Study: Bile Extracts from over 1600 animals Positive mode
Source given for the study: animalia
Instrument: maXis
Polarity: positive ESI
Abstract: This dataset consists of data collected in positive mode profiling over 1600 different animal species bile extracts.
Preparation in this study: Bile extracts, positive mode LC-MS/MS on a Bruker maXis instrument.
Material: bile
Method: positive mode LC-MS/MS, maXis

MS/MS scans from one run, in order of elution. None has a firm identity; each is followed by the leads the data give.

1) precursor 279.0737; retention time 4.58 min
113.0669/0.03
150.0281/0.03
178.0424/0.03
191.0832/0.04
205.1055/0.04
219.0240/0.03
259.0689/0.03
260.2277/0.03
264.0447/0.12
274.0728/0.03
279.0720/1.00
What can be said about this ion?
Composition C14H10F3N2O+; not identified further. Another ion of the same compound would help confirm this.

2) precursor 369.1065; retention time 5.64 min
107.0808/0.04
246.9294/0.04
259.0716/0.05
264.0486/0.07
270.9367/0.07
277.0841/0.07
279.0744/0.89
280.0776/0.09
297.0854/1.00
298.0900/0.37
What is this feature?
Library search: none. Tentative formulas, best first: C17H16F3N2O4+, score 0.12.

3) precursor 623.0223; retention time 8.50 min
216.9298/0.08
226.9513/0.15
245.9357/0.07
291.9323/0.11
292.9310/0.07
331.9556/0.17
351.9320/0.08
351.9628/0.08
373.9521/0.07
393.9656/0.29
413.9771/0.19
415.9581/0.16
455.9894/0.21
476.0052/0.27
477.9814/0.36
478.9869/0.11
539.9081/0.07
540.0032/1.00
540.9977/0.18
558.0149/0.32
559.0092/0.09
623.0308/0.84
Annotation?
Reads as inorganic or metal-containing ion. This scan alone may not settle the call.

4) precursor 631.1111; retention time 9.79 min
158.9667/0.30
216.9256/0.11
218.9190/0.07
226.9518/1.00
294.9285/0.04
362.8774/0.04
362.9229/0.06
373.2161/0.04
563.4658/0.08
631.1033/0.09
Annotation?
Reads as inorganic or metal-containing ion.

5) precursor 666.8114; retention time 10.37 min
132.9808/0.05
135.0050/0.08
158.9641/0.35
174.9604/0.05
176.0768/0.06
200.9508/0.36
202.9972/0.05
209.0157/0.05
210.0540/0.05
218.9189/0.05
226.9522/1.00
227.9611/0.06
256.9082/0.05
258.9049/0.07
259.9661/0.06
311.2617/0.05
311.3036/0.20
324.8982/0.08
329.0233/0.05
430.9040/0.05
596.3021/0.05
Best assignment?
Reads as inorganic or metal-containing ion.

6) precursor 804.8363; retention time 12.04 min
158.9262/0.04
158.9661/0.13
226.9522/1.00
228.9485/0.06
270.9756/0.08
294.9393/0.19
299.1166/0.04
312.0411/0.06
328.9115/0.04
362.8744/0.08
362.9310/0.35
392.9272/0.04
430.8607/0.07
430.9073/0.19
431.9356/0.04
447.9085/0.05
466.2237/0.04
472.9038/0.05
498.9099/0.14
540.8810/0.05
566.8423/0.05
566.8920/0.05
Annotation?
Probably not a sample metabolite as such: salt cluster ion, C11H9O19F6Na9K+. This scan alone may not settle the call.
